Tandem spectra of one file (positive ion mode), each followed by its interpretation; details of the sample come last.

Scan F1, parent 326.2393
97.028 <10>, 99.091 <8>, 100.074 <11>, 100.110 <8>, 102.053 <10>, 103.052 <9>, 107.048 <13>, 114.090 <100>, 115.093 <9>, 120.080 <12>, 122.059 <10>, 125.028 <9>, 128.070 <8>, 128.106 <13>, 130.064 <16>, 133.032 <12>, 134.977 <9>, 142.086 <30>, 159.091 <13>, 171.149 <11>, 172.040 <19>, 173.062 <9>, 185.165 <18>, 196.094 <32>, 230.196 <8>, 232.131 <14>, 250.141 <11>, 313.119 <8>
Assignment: Small ions: 102.053 C4H8NO2+, 100.110 C6H14N+, 99.091 C5H11N2+. Ranked ion formulas (unconfirmed): C17H32N3O3+ 0.09. RT = 5.0 min

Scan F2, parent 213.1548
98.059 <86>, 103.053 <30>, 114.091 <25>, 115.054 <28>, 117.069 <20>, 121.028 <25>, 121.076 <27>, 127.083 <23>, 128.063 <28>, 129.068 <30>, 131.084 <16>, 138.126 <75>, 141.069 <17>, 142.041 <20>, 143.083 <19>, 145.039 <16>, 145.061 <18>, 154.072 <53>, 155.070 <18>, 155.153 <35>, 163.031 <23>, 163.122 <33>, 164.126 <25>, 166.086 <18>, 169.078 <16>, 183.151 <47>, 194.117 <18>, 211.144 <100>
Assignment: Unassigned. RT = 5.0 min

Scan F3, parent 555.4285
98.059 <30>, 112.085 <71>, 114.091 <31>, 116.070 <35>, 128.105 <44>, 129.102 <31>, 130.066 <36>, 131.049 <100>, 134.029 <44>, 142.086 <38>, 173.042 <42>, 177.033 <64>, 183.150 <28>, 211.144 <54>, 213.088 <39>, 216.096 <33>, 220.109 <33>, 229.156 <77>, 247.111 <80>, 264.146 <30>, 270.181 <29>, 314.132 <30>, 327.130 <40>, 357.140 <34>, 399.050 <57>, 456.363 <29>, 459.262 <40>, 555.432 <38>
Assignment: Small ions: 116.070 C5H10NO2+. RT = 5.0 min

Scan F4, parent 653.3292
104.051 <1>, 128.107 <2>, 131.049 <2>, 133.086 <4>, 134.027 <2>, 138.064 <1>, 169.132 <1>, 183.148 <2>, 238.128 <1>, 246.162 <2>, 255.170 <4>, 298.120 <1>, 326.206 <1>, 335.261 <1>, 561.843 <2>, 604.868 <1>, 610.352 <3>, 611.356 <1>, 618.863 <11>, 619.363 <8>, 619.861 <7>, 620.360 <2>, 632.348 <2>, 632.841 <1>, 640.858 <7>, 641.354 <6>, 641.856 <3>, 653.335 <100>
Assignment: Best ion formula, uncertain: C28H54NaO15+. Another ion of the same compound would help confirm this. RT = 5.1 min

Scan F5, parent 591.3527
120.080 <4>, 131.068 <4> = C6H11O3+, 133.085 <100> = C6H13O3+ (*CCOCCOCCO), 134.089 <5>, 157.063 <4>, 159.089 <4>, 175.095 <5> = C8H15O4+, 176.099 <3>, 177.111 <31> = C8H17O4+ (*CCOCCOCCOCCO), 183.151 <3>, 201.055 <3>, 217.132 <3>, 221.137 <7> = C10H21O5+ (*CCOCCOCCOCCOCCO), 246.162 <3>, 263.139 <3>, 265.165 <5> = C12H25O6+ (*CCOCCOCCOCCOCCOCCO), 287.128 <7> = C17H19O4+, 290.142 <5>, 301.153 <6>, 327.134 <10>, 378.167 <3>, 475.216 <4>, 588.301 <5>, 589.312 <4>, 591.359 <6> = C26H55O14+ precursor
Assignment: Likely HO-PEG13-OH, OCCOCCOCCOCCOCCOCCOCCOCCOCCOCCOCCOCCOCCO (C26H54O14, [M+H]+). Likely class: Organooxygen compounds. RT = 5.1 min.
Structure candidates for C26H54O14 [M+H]+, most likely first: HO-PEG13-OH, OCCOCCOCCOCCOCCOCCOCCOCCOCCOCCOCCOCCOCCO (83%); none of these (17%)

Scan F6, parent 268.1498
103.053 <44> = C8H7+, 105.070 <11> = C8H9+, 107.048 <30> = C7H7O+, 117.068 <12> = C9H9+, 131.049 <36> = C9H7O+, 133.064 <44> = C9H9O+, 135.044 <20> = C8H7O2+, 145.064 <28> = C10H9O+, 147.043 <25> = C9H7O2+, 147.082 <16>, 148.075 <18> = C9H10NO+, 149.059 <53> = C9H9O2+, 151.040 <16> = C8H7O3+, 159.044 <100>, 162.055 <20>, 170.059 <12> = C11H8NO+ (loss of C3H14O3), 172.076 <12> = C11H10NO+ (loss of C3H12O3), 173.059 <25> = C11H9O2+ (loss of C3H13NO2), 176.071 <30>, 177.054 <15>, 190.085 <35> = C11H12NO2+ (loss of C3H10O2), 197.096 <27> = C14H13O+ (loss of H9NO3), 205.032 <22>, 215.106 <46> = C14H15O2+ (loss of 2 H2O + NH3), 232.133 <90> = C14H18NO2+ (loss of 2 H2O), 233.027 <16>, 233.137 <12>, 250.143 <14> = C14H20NO3+ (loss of H2O)
Assignment: Likely formula C14H21NO4 ([M+H]+, ion C14H22NO4+). This scan alone may not settle the call. RT = 5.1 min

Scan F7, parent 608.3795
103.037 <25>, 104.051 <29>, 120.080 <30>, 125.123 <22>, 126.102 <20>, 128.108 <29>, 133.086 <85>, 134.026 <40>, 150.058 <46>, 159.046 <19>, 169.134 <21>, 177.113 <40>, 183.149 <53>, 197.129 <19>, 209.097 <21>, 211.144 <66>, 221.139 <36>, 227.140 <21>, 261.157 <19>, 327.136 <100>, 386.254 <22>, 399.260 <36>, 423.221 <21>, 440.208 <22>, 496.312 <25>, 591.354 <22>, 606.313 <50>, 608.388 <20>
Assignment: Best ion formula, uncertain: C26H58NO14+. This scan alone may not settle the call. RT = 5.1 min

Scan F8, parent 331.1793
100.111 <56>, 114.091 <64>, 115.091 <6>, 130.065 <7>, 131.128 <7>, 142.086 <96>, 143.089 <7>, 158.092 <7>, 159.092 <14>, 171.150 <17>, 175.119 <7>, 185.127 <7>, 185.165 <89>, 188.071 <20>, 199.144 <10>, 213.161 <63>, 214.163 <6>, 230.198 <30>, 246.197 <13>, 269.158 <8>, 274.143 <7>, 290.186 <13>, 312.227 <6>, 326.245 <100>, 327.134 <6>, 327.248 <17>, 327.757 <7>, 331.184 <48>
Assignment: Small ions: 131.128 C5H15N4+, 100.111 C6H14N+. RT = 5.1 min

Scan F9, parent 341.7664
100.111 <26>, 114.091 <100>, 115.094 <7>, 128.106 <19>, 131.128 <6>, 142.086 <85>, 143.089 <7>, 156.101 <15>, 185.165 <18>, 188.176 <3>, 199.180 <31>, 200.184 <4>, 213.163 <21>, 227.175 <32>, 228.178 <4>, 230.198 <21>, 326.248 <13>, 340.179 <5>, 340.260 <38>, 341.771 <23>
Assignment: Small ions: 131.128 C5H15N4+, 100.111 C6H14N+. RT = 5.2 min

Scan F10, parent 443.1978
133.064 <14> = C9H9O+, 140.034 <8> = C6H6NO3+, 149.059 <18> = C9H9O2+, 158.045 <8> = C6H8NO4+, 159.044 <32> = C10H7O2+, 162.055 <7> = C9H8NO2+, 175.072 <6> = C6H11N2O4+, 176.057 <14>, 176.070 <15> = C10H10NO2+, 177.055 <7> = C10H9O3+, 190.086 <8> = C11H12NO2+, 197.096 <10> = C14H13O+, 215.107 <73> = C14H15O2+, 216.110 <11>, 232.133 <100> = C14H18NO2+, 233.117 <25> = C14H17O3+, 233.135 <15>, 250.144 <81> = C14H20NO3+, 251.147 <13>, 268.154 <51> = C14H22NO4+ (*NC(CC(C)C)C(O)Cc1cccc(O)c1C(=O)O), 269.158 <7>, 274.071 <8>, 390.155 <11> = C20H24NO7+ (loss of 2 H2O + NH3), 407.181 <22> = C20H27N2O7+ (loss of 2 H2O), 408.168 <10> = C20H26NO8+ (loss of H2O + NH3), 425.192 <26> = C20H29N2O8+ (loss of H2O), 426.192 <6>, 443.202 <42> = C20H31N2O9+ precursor
Assignment: Likely Amicoumacin B, CC(C)CC(NC(=O)C(O)C(O)C(N)CC(=O)O)C(O)Cc1cccc(O)c1C(=O)O (C20H30N2O9, [M+H]+). Likely class: Carboxylic acids and derivatives. RT = 5.2 min.
Structure candidates for C20H30N2O9 [M+H]+, most likely first: Amicoumacin B, CC(C)CC(NC(=O)C(O)C(O)C(N)CC(=O)O)C(O)Cc1cccc(O)c1C(=O)O (74%); none of these (26%)

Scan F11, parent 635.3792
98.060 <4>, 104.052 <4>, 126.053 <5>, 131.071 <4> = C6H11O3+, 133.061 <4>, 133.086 <100> = C6H13O3+ (*CCOCCOCCO), 134.026 <10>, 134.090 <14>, 137.059 <5> = C8H9O2+, 165.998 <5>, 170.080 <4>, 175.095 <6> = C8H15O4+, 177.111 <39> = C8H17O4+ (*CCOCCOCCOCCO), 178.115 <8>, 183.154 <4>, 211.145 <4>, 217.118 <4>, 219.122 <4>, 221.139 <8> = C10H21O5+ (*CCOCCOCCOCCOCCO), 230.139 <4>, 263.138 <6>, 265.166 <5> = C12H25O6+ (*CCOCCOCCOCCOCCOCCO), 309.181 <5> = C21H25O2+, 360.190 <11>, 418.095 <8>, 419.102 <5>, 581.295 <4>, 635.379 <5> = C28H59O15+ precursor
Assignment: Likely HO-PEG14-OH, OCCOCCOCCOCCOCCOCCOCCOCCOCCOCCOCCOCCOCCOCCO (C28H58O15, [M+H]+). This scan alone may not settle the call. RT = 5.2 min.
Structure candidates for C28H58O15 [M+H]+, most likely first: HO-PEG14-OH, OCCOCCOCCOCCOCCOCCOCCOCCOCCOCCOCCOCCOCCOCCO (79%); COC(COCCO)COCC(COCC(COCC(COCC(COCC(COCCO)OC)OC)OC)OC)OC (4%); none of these (17%)

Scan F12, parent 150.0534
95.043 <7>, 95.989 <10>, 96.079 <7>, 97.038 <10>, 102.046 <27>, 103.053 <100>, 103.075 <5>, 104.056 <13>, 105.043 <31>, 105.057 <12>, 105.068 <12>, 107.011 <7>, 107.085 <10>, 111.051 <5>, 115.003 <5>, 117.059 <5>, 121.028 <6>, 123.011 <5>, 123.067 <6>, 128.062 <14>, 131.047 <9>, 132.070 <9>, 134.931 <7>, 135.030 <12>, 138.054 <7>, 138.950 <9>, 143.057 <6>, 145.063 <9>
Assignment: Likely formula C8H7NO2 ([M+H]+, ion C8H8NO2+). RT = 5.2 min

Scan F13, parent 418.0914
134.027 <4>, 173.060 <8> = C11H9O2+, 201.055 <15>, 205.032 <15>, 233.027 <85> = C12H9O3S+, 234.030 <10>, 235.025 <3>, 249.058 <4>, 251.038 <5> = C12H11O4S+, 259.006 <3>, 275.037 <19> = C14H11O4S+, 285.076 <4>, 316.064 <4>, 317.048 <100> = C16H13O5S+, 318.051 <17>, 319.047 <5>, 334.074 <12> = C16H16NO5S+ (loss of C4H4O2), 418.095 <36> = C20H20NO7S+ precursor
Assignment: Best ion formula, uncertain: C20H20NO7S+. RT = 5.3 min

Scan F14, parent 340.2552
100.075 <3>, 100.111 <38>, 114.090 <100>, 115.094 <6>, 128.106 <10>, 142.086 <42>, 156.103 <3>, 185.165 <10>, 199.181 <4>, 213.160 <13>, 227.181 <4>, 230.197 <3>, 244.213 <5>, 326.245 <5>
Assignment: Small ions: 100.111 C6H14N+. Ranked ion formulas (unconfirmed): C18H34N3O3+ 0.10. RT = 5.3 min

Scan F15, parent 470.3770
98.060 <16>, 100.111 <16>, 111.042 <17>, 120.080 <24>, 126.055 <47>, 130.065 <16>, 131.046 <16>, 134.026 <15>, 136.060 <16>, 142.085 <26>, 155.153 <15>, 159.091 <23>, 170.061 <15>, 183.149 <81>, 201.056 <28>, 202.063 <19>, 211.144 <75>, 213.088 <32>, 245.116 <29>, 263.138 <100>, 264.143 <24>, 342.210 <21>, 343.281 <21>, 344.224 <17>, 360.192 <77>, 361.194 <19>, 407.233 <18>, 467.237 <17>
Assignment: Small ions: 155.153 C9H19N2+, 100.111 C6H14N+. RT = 5.3 min

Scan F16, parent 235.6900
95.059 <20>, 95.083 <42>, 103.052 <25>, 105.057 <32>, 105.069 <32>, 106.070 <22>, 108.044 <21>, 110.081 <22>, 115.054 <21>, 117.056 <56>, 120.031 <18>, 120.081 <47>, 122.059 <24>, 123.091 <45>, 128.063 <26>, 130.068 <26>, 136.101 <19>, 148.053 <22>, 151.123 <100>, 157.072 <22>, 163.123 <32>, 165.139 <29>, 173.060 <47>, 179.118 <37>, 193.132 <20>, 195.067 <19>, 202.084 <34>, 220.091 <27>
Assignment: Unknown. RT = 5.3 min

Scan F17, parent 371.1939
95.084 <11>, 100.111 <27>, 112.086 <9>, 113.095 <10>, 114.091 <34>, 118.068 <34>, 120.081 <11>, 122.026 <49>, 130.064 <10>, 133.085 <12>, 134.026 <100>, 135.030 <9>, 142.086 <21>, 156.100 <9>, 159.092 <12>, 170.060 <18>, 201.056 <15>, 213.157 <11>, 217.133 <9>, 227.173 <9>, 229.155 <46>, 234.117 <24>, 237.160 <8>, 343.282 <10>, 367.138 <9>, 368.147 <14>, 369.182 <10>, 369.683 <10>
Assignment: Small ions: 100.111 C6H14N+. RT = 5.3 min

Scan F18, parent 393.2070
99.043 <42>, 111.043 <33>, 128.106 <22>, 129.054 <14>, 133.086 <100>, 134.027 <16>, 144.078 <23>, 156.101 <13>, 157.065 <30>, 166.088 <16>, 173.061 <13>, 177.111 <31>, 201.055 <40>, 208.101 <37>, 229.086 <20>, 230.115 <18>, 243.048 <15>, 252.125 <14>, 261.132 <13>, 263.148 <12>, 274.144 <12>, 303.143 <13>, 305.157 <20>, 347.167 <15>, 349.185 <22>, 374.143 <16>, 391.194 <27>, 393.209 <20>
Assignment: Losses from the precursor: C2H6O to 347.167. RT = 5.4 min

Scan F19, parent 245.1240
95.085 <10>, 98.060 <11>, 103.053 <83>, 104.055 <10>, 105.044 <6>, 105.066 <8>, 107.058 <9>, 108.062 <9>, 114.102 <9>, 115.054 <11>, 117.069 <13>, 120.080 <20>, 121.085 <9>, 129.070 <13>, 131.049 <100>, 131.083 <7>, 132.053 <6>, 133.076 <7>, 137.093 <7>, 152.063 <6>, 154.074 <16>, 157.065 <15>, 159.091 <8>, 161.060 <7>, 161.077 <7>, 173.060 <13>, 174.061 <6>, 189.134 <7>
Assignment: Ranked ion formulas (unconfirmed): C14H17N2O2+ 0.11. RT = 5.4 min

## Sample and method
Organism or sample type: Photorhabdus or Xenorhabdus
Mass spectrometer: impact
Preparation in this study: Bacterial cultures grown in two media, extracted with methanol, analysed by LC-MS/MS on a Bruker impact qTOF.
Study design: A screen of 114 Photorhabdus and Xenorhabdus strains from Thailand, each extracted with methanol after growth in two different media. The aim is to profile the secondary metabolites of the strains.
Run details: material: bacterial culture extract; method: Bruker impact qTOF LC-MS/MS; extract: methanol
Data set: PhotoXeno Thai screen
